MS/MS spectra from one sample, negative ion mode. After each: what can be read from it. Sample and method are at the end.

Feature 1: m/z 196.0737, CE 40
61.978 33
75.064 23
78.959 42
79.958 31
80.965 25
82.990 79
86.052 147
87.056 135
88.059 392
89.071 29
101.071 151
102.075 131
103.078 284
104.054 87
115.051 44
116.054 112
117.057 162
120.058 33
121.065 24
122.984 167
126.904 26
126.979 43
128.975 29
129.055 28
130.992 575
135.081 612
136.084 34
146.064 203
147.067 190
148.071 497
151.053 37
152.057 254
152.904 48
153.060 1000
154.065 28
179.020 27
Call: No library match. Formula: undetermined. Precursor loses CH4S to 148.071. Observed at 291 s.

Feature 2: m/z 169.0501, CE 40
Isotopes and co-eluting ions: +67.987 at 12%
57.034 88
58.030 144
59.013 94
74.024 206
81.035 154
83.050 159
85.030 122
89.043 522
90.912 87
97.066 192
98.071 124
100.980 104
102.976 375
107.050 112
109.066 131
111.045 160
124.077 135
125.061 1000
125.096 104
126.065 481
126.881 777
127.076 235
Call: Ion C8H9O4-, likely [M-H]- of C8H10O4; structure open. Much of the strong signal is not assigned to this ion. Observed at 294 s.

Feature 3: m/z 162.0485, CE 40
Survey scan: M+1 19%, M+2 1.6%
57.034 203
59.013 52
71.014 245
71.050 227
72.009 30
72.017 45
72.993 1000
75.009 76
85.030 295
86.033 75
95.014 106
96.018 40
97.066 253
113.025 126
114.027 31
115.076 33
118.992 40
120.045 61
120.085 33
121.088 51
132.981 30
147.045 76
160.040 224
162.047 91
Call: Ion C6H9O5-, likely [M-H]- of C6H10O5; structure open. What was isolated is the M+1 isotope of that ion. Confidence 0.87. Observed at 290 s.

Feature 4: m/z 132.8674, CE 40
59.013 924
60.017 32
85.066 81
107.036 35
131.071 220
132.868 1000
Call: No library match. Formula: undetermined. The spectrum may be mixed. Observed at 296 s.

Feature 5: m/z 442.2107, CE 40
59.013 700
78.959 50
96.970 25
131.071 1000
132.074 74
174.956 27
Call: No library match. Formula: undetermined. Observed at 293 s.

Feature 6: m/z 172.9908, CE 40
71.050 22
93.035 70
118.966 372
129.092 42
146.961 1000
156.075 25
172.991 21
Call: Best ion formula, uncertain: C6H5O4S-. Much of the strong signal is not assigned to this ion. The spectrum may be mixed. Observed at 290 s.

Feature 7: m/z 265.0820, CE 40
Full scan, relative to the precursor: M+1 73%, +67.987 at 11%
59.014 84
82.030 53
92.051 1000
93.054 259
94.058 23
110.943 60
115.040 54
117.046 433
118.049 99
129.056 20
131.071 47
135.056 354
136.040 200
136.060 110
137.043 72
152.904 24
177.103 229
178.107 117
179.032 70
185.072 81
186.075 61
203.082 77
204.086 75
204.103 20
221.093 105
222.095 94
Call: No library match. Formula: undetermined. Precursor loses CO2 to 221.093, C5H7NO3 to 136.040. Observed at 297 s.

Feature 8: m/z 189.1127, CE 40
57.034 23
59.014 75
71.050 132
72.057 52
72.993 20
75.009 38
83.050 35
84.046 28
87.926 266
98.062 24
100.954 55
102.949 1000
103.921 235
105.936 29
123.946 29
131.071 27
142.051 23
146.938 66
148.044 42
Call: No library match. Formula: undetermined. The spectrum may be mixed. Observed at 292 s.

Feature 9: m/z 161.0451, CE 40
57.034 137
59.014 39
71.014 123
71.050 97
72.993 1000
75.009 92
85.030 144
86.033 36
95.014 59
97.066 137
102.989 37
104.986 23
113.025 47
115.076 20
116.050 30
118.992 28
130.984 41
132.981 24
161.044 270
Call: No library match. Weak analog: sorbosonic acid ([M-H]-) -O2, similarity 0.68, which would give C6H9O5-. Formula: undetermined. The spectrum may be mixed. Observed at 291 s.

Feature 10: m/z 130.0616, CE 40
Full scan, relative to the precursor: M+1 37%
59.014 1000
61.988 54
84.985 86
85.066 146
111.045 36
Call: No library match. Formula: undetermined. Observed at 295 s.

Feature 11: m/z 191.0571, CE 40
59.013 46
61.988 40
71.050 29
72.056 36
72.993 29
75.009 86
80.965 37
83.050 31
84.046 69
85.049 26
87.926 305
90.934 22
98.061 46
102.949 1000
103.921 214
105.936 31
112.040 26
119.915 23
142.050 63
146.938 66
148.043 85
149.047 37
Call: Best ion formula, uncertain: C7H12NO3S-. What was isolated is the M+1 isotope of that ion. The spectrum may be mixed. Observed at 291 s.

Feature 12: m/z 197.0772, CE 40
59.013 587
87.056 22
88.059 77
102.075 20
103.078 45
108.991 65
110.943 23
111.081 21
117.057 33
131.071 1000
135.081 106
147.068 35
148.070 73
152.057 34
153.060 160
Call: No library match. Formula: undetermined. Observed at 291 s.

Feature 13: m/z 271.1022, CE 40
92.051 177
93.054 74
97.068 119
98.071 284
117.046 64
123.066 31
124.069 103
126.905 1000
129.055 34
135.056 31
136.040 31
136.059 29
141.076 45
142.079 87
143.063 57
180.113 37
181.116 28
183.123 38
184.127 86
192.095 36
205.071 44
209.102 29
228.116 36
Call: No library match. Formula: undetermined. The spectrum may be mixed. Observed at 297 s.

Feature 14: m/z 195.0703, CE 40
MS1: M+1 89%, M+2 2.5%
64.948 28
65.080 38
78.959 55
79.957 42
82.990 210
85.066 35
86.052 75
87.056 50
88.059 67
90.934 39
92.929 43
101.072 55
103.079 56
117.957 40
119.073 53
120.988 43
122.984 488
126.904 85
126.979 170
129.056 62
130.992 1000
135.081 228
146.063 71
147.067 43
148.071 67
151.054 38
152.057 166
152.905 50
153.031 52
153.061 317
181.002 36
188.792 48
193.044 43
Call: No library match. Formula: undetermined. Precursor loses C2H2O to 153.061. Observed at 292 s.

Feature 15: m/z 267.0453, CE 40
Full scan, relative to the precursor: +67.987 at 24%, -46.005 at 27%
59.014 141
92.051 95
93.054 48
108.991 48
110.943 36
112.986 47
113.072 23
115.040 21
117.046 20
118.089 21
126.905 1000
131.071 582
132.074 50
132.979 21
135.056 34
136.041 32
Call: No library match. Formula: undetermined. Observed at 294 s.

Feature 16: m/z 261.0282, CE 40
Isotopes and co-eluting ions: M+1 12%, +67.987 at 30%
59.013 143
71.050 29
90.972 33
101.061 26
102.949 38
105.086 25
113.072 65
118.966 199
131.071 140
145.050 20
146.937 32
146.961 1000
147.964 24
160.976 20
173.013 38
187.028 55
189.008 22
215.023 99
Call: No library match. Formula: undetermined. Observed at 292 s.

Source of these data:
Sample origin: Caenorhabditis elegans
This injection: treatment: heat shock; fraction: 4.5-5 min; method: negative mode; fractionation: fraction 4.5-5 min
Study: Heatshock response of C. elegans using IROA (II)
